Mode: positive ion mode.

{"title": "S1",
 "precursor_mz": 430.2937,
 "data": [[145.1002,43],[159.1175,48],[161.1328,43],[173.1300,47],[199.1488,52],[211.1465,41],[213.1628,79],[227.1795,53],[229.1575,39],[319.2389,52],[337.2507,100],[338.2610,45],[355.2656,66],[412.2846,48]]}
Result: Precursor loses H2O to 412.2846. Ion C26H40NO4+, likely [M+H-2H2O]+ of C26H43NO6; structure open. Likely class: Steroids and steroid derivatives. tR 268 s.
Candidates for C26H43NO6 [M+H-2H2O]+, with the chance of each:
12% glycohyocholic acid, CC(CCC(=O)NCC(=O)O)C1CCC2C3C(O)C(O)C4CC(O)CCC4(C)C3CCC12C
10% CC(CCC(=O)NCC(=O)O)C1CCC2C3C(O)CC4CC(O)CCC4(CO)C3CCC12C (in silico)
6% CC(CCC(=O)NCC(=O)O)C1CCC2C3C(O)CC4CC(O)CCC4(C)C3CCC12CO (in silico)
72% other

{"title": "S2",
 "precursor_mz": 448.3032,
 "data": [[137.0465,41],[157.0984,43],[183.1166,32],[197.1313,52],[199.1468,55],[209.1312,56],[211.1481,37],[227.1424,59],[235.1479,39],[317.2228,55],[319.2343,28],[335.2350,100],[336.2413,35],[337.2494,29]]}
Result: Ion formula probably C26H42NO5+. tR 269 s.

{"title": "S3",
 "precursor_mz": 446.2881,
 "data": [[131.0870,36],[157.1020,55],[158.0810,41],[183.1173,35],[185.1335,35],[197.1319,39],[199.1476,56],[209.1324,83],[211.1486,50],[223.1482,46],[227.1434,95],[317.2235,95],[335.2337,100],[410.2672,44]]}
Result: Precursor loses 2 H2O to 410.2672. [M+H-H2O]+ of C26H41NO6; best candidate, uncertain: 7-oxo-glycodeoxycholate, CC(CCC(=O)NCC(=O)O)C1CCC2C3C(=O)CC4CC(O)CCC4(C)C3CC(O)C12C. Likely class: Steroids and steroid derivatives. tR 270 s.
Candidates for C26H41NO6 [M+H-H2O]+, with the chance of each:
52% 7-oxo-glycodeoxycholate, CC(CCC(=O)NCC(=O)O)C1CCC2C3C(=O)CC4CC(O)CCC4(C)C3CC(O)C12C
48% other

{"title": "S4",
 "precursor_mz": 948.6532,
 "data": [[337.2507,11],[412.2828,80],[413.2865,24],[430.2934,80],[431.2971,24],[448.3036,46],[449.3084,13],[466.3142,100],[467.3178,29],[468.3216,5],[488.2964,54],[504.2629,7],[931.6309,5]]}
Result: Ion formula probably C52H90N3O12+. Another ion of the same compound would help confirm this. tR 276 s.

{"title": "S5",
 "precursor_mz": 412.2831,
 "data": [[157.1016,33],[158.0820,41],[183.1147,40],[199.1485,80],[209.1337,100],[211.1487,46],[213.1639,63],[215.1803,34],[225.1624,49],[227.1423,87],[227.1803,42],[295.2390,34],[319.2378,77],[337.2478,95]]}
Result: Fragments with one fitting formula: 157.1016 C12H13+. No formula scored well. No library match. tR 278 s.

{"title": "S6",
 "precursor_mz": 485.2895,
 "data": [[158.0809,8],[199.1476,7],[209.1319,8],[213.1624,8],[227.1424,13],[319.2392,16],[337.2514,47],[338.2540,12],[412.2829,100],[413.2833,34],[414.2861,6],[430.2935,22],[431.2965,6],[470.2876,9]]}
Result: Ion formula probably C27H42NaO6+. Another ion of the same compound would help confirm this. tR 279 s.

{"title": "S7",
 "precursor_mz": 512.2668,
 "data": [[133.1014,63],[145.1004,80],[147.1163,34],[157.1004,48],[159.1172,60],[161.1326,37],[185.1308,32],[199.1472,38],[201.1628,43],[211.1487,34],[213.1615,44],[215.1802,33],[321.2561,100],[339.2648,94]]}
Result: Ion formula probably C26H42NO7S+. Likely class: Steroids and steroid derivatives. tR 283 s.
Candidates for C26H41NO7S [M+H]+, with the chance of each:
13% CC(CCC(=O)NCC(=O)O)C1CCC2C3CC=C4CC(OS(=O)(=O)O)CCC4(C)C3CCC12C
87% other

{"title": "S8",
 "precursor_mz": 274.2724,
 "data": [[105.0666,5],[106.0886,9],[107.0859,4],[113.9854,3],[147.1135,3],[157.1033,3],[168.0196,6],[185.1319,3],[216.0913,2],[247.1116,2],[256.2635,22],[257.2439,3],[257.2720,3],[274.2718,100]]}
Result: Precursor loses H2O to 256.2635. Ion formula probably C16H36NO2+. tR 289 s.

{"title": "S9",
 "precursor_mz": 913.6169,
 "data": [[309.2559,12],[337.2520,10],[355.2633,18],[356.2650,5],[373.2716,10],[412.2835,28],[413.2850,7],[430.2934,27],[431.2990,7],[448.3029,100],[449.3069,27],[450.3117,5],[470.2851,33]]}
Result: Ion formula probably C52H85N2O11+. A better scan would help confirm this. tR 290 s.
Candidates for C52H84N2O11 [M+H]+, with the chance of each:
25% CC(CCC(=O)NCC(=O)OC1CCC2(C)C(C1)CC(O)C1C2CC(O)C2(C)C(C(C)CCC(=O)NCC(=O)O)CCC12)C1CCC2C3C(O)CC4CC(O)CCC4(C)C3CC(O)C12C
6% CC(CCC(=O)NCC(=O)OC1CC2C(C(O)CC3CC(O)CCC32C)C2CCC(C(C)CCC(=O)C(N)C(=O)O)C12C)C1CCC2C3C(O)CC4CC(O)CCC4(C)C3CC(O)C12C
69% other

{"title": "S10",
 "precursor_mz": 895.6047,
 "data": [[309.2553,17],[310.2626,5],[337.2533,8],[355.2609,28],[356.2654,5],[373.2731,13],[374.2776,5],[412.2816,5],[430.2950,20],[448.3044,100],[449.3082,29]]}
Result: Ion formula probably C52H83N2O10+. Likely class: Steroids and steroid derivatives. tR 290 s.

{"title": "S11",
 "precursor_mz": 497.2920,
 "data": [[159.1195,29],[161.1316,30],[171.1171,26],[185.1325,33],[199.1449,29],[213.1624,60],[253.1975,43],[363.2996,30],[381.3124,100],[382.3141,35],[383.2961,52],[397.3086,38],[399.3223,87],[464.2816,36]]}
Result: Ion formula C27H45O6S+; adduct and structure open. Likely class: Steroids and steroid derivatives. tR 293 s.

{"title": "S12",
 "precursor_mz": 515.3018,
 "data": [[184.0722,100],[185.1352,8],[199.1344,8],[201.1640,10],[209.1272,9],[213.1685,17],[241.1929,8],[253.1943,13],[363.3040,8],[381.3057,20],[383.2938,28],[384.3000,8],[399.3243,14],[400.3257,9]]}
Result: No formula scored well. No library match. tR 294 s.

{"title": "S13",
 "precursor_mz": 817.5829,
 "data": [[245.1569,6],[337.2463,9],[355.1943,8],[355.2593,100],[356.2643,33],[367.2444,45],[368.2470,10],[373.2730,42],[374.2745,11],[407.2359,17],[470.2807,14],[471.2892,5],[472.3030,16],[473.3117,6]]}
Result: Ion formula probably C48H81O10+. tR 300 s.

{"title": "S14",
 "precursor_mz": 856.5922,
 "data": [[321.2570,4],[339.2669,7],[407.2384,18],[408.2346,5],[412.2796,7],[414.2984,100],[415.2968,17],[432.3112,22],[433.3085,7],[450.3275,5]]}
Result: Ion formula C50H82NO10+; adduct and structure open. Likely class: Steroids and steroid derivatives. A better scan would help confirm this. tR 300 s.

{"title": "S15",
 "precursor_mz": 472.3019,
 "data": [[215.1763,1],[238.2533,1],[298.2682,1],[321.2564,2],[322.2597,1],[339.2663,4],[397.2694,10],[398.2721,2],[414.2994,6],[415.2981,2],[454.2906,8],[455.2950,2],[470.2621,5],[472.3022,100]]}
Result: Precursor loses H2O to 454.2906, C2H5NO2 to 397.2694. [M+Na]+ of C26H43NO5; best candidate, uncertain: glycodeoxycholic acid, CC(CCC(=O)NCC(=O)O)C1CCC2C3CCC4CC(O)CCC4(C)C3CC(O)C12C. Likely class: Steroids and steroid derivatives. tR 306 s.
Candidates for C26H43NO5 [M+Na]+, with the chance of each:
60% glycodeoxycholic acid, CC(CCC(=O)NCC(=O)O)C1CCC2C3CCC4CC(O)CCC4(C)C3CC(O)C12C
3% CC(CCC(=O)NCC(=O)O)C1CCC2C3C(O)CC4CCCCC4(C)C3CC(O)C12C (in silico)
37% other

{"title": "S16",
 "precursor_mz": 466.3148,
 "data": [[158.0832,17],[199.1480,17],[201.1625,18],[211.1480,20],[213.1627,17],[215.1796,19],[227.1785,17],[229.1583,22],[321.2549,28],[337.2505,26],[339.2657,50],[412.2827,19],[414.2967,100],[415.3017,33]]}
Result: Precursor loses 3 H2O to 412.2827. [M+H]+ of C26H43NO6; probably glycocholic acid, CC(CCC(=O)NCC(=O)O)C1CCC2C3C(O)CC4CC(O)CCC4(C)C3CC(O)C12C or a near isomer. Likely class: Steroids and steroid derivatives. tR 306 s.

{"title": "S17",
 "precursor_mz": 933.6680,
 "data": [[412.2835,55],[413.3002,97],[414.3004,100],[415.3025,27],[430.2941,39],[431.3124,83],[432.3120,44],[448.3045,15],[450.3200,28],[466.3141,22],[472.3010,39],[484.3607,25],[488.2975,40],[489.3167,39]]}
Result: Ion formula C54H93O12+; adduct and structure open. A better scan would help confirm this. tR 314 s.
Candidates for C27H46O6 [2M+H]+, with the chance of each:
30% CC(CCC(O)C(C)C(=O)O)C1CCC2C3C(O)CC4CC(O)CCC4(C)C3CC(O)C12C
7% CC(CCCC(C)(O)C(=O)O)C1CCC2C3C(O)CC4CC(O)CCC4(C)C3CC(O)C12C
6% CC(CCCC(CO)C(=O)O)C1CCC2C3C(O)CC4CC(O)CCC4(C)C3CC(O)C12C
3% CC(CCCC(C)C1C(O)CC2C3C(O)CC4CC(O)CCC4(C)C3CC(O)C21C)C(=O)O
54% other

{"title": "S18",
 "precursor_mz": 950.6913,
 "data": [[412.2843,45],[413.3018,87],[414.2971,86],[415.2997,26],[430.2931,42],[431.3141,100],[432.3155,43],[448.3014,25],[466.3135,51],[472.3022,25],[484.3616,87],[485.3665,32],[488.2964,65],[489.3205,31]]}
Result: [2M+NH4]+ of C27H46O6; probably CC(CCC(O)C(C)C(=O)O)C1CCC2C3C(O)CC4CC(O)CCC4(C)C3CC(O)C12C or a near isomer. Likely class: Steroids and steroid derivatives. Another ion of the same compound would help confirm this. tR 315 s.

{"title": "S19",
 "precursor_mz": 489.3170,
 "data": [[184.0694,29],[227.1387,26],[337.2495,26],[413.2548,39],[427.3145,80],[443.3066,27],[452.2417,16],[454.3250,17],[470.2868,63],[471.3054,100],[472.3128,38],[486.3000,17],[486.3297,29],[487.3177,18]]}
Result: Precursor loses H2O to 471.3054. Ion formula C27H46NaO6+; adduct and structure open. A better scan would help confirm this. tR 316 s.

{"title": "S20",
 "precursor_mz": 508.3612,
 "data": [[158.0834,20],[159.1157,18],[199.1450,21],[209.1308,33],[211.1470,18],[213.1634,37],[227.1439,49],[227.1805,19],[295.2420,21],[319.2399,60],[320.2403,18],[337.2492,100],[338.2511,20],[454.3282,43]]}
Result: Precursor loses 3 H2O to 454.3282. Ion formula C29H50NO6+; adduct and structure open. Likely class: Steroids and steroid derivatives. tR 317 s.

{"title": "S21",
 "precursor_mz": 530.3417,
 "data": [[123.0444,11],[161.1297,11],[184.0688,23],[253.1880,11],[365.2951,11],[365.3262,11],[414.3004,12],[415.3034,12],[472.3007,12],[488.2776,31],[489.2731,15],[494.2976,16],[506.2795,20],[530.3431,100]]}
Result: Ion formula probably C29H49NNaO6+. A better scan would help confirm this. tR 318 s.

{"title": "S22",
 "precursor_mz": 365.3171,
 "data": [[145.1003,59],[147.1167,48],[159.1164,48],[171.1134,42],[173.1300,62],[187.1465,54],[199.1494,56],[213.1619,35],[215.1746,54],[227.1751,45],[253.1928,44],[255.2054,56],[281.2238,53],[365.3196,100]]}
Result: Ion formula probably C27H41+. tR 319 s.

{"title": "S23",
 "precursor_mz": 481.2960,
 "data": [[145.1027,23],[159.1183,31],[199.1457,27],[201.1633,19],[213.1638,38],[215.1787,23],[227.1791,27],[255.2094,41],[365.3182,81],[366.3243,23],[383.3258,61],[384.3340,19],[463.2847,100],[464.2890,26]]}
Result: Precursor loses H2O to 463.2847. Ion formula C27H45O5S+; adduct and structure open. A better scan would help confirm this. tR 324 s.

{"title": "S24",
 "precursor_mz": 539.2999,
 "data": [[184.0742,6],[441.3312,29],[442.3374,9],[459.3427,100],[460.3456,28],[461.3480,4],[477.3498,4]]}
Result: Precursor loses SO3 to 459.3427. Ion C27H48NaO7S+, likely [M+Na]+ of C27H48O7S; structure open. Likely class: Steroids and steroid derivatives. tR 324 s.

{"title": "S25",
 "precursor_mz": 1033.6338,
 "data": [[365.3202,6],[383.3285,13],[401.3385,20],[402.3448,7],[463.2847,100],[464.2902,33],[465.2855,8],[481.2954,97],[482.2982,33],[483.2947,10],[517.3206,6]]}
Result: Ion formula probably C54H97O14S2+. Likely class: Steroids and steroid derivatives. tR 324 s.

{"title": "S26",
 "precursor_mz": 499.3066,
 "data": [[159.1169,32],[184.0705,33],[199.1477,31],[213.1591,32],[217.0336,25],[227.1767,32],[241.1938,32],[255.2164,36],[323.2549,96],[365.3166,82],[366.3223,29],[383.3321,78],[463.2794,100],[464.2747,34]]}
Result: Fragments with one fitting formula: 159.1169 C12H15+. No formula scored well. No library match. tR 326 s.

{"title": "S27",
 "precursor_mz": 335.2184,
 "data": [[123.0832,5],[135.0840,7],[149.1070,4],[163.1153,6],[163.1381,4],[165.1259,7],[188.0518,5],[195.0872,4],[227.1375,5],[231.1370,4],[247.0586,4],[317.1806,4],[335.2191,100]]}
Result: Ion formula probably C20H31O4+. A better scan would help confirm this. tR 327 s.

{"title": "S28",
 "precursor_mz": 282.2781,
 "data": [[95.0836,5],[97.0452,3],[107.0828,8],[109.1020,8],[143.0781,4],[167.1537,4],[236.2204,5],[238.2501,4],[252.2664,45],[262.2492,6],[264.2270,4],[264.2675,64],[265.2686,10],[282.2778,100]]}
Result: Precursor loses H2O to 264.2675, CH2O to 252.2664. Ion C18H36NO+, likely [M+H]+ of C18H35NO; structure open. A better scan would help confirm this. tR 327 s.

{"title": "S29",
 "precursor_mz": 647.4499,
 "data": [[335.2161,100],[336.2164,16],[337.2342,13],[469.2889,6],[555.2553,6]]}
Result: Ion formula probably C36H64NaO8+. tR 330 s.

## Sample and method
Source given for the study: animalia
Mass spectrometer: maXis
Preparation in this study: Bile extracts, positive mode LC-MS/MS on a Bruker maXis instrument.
Material: bile
Method: positive mode LC-MS/MS, maXis
Data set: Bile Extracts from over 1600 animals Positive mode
